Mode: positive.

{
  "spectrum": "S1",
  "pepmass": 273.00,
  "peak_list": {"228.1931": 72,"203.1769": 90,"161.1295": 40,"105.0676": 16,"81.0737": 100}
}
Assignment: Likely inorganic or metal-containing ion. This scan alone may not settle the call. It comes off at 1108 s.

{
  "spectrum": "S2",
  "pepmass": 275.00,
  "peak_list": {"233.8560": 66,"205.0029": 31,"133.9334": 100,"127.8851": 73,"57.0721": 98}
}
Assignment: Likely inorganic or metal-containing ion. This scan alone may not settle the call. It comes off at 1111 s.

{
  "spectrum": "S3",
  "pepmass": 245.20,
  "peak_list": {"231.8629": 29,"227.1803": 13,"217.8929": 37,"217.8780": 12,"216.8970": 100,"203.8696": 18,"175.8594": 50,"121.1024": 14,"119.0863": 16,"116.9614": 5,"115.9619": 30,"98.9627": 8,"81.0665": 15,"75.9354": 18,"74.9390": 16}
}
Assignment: Likely inorganic or metal-containing ion. This scan alone may not settle the call. It comes off at 1111 s.

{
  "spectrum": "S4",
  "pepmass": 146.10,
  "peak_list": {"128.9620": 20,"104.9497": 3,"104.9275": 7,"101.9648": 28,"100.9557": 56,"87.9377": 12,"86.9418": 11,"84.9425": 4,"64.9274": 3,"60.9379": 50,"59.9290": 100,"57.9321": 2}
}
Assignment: Likely inorganic or metal-containing ion. It comes off at 1110 s.

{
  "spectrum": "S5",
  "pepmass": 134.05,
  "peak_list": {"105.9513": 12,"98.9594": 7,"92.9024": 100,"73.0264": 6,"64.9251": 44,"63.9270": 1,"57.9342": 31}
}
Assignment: Likely inorganic or metal-containing ion. It comes off at 1109 s.

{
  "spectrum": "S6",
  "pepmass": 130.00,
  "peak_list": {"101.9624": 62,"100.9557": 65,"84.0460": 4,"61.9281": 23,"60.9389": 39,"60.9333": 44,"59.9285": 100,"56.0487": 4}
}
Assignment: Likely inorganic or metal-containing ion. It comes off at 1110 s.

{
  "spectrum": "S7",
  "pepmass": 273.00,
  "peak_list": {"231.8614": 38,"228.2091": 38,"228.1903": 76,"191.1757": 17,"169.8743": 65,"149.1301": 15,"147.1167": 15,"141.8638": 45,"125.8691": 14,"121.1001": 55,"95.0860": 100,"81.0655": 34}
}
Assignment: Likely inorganic or metal-containing ion. This scan alone may not settle the call. It comes off at 1111 s.

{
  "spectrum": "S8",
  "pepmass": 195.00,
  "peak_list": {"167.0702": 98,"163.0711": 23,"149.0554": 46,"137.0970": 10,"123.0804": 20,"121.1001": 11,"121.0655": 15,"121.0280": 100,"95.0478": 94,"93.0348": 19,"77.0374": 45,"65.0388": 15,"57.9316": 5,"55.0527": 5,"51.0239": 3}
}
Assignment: Small ions: 121.0280 C7H5O2+. It comes off at 1111 s.

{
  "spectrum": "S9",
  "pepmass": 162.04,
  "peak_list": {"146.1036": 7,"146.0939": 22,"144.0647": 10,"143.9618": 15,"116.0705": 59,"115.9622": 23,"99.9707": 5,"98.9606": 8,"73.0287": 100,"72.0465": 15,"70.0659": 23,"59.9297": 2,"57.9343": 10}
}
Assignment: Small ions: 73.0287 C3H5O2+. It comes off at 1109 s.

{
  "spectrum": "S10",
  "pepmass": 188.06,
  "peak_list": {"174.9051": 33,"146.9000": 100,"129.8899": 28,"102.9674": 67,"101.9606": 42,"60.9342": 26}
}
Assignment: Likely inorganic or metal-containing ion. It comes off at 1109 s.

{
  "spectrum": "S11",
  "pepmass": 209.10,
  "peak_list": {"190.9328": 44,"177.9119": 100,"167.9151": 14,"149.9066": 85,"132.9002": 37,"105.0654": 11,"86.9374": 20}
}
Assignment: Likely inorganic or metal-containing ion. It comes off at 1111 s.

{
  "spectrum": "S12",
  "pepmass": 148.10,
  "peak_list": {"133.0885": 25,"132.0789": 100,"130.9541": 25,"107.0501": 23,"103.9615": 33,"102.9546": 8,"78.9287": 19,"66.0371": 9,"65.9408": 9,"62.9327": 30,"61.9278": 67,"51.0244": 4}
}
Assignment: Likely inorganic or metal-containing ion. It comes off at 1109 s.

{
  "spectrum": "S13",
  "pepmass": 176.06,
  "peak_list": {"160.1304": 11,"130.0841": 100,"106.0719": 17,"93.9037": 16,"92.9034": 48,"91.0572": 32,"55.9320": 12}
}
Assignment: Likely inorganic or metal-containing ion. This scan alone may not settle the call. It comes off at 1109 s.

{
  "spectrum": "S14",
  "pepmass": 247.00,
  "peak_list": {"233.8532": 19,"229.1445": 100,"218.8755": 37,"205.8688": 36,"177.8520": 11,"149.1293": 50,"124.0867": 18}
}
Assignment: Likely inorganic or metal-containing ion. This scan alone may not settle the call. It comes off at 1111 s.

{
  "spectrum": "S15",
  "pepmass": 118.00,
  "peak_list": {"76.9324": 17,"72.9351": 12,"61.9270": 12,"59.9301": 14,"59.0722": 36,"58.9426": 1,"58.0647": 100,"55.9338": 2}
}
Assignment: Likely inorganic or metal-containing ion. This scan alone may not settle the call. It comes off at 1110 s.

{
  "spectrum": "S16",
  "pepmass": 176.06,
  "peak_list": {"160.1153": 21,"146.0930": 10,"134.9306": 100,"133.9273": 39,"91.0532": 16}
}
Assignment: Likely inorganic or metal-containing ion. This scan alone may not settle the call. It comes off at 1111 s.

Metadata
Sample origin: Mus musculus
MS platform: ABI Sciex 5600 TripleTOF
Preparation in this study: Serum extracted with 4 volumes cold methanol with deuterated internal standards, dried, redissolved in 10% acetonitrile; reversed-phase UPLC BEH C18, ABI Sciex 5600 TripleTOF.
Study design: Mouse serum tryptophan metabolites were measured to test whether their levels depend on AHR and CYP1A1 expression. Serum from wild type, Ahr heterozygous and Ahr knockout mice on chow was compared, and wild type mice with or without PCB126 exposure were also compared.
Genotype: Ahr heterozygous (Ahr+/-)
Material: serum
Treatment: none (chow diet)
This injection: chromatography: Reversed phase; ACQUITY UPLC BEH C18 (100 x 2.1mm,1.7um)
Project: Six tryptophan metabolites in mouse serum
